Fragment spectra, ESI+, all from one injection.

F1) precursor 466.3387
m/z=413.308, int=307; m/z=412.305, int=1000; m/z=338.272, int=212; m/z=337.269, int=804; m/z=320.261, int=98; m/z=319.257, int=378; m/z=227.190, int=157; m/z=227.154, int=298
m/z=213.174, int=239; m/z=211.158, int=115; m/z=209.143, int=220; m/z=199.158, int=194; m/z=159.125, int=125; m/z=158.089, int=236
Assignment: Losses from the precursor: 3 H2O to 412.305. Retention 4.8 min.

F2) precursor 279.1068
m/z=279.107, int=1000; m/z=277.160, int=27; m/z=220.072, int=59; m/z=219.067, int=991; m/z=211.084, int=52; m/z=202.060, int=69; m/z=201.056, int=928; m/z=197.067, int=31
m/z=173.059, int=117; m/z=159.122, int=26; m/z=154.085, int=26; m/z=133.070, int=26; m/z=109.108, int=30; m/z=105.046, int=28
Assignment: Formula candidates: C12H15N4O4+, score 0.11. Retention 5.0 min.

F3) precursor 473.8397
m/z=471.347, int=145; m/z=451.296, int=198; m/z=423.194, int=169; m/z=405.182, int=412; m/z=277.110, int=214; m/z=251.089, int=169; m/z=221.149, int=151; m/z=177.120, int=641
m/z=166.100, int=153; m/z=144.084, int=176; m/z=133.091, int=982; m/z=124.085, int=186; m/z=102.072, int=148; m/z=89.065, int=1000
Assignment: Unknown. Retention 6.6 min.

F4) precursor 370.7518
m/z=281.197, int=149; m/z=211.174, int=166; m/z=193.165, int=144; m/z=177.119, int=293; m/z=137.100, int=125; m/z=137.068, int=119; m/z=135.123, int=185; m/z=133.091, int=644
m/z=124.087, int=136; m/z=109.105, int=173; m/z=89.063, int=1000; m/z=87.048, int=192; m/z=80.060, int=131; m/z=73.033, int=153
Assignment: No annotation. Retention 3.6 min.

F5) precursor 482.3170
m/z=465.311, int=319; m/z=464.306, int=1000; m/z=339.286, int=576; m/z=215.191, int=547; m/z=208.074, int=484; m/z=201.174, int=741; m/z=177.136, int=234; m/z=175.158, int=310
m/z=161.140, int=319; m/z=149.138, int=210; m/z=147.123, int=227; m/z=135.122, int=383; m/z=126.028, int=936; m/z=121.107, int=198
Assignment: Losses from the precursor: H2O to 464.306. Low-mass fragments fit 161.140 C6H17N4O+. Retention 4.8 min.

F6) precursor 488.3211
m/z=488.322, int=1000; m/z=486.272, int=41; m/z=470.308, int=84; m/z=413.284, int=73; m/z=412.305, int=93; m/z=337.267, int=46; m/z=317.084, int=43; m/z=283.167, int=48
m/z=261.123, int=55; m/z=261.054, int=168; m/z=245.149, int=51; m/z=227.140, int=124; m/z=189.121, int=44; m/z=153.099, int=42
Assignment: Losses from the precursor: H2O to 470.308. Retention 4.8 min.

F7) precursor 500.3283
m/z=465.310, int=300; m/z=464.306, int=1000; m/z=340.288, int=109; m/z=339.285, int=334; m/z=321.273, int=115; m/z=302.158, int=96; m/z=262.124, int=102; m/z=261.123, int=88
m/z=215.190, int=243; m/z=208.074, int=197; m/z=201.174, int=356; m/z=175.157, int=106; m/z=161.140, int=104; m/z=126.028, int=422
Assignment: Losses from the precursor: 2 H2O to 464.306. Low-mass fragments fit 161.140 C6H17N4O+. Retention 4.8 min.

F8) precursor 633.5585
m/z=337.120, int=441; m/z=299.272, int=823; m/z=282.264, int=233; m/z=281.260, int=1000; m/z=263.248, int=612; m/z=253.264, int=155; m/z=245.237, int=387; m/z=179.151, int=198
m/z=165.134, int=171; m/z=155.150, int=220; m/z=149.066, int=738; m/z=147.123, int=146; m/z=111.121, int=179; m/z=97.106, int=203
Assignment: Low-mass fragments fit 147.123 C5H15N4O+. Retention 6.1 min.

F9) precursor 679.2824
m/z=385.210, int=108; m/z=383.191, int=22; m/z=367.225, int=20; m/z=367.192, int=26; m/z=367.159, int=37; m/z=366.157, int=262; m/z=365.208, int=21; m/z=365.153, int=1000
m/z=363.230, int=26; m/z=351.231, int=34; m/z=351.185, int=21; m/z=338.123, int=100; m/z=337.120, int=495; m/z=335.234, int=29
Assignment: Formula candidates: C30H47O17+, score 0.50. Retention 5.5 min.

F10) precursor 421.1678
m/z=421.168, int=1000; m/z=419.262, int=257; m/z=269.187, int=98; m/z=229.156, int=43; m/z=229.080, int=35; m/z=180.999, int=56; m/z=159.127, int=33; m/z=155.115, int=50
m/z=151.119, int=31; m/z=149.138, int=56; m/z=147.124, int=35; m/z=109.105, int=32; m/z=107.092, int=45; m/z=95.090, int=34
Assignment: Tentative composition C23H26NaO6+. Another ion of the same compound would help confirm this. Retention 4.5 min.

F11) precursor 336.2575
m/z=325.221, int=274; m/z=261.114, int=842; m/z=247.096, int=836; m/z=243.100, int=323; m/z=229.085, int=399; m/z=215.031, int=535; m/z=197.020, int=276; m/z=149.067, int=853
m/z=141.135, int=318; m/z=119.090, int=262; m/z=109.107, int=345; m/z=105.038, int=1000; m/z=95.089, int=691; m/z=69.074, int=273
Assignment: Tentative composition C20H34NO3+. Much of the strong signal is not assigned to this ion. Retention 6.2 min.

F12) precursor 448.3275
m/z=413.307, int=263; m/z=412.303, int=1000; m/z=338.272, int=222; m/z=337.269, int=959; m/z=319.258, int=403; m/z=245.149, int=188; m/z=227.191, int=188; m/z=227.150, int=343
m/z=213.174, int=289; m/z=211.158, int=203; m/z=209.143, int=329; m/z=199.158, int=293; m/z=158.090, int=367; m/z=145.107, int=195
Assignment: Losses from the precursor: 2 H2O to 412.303. Retention 4.8 min.

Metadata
Source: Homo sapiens
Acquired on: maXis
Preparation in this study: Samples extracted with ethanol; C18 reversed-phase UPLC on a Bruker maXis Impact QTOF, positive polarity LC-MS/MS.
Clinical group: healthy late preterm infant
Material: oral cavity swab
Method: C18 RP-UPLC maXis Impact positive mode
Accession: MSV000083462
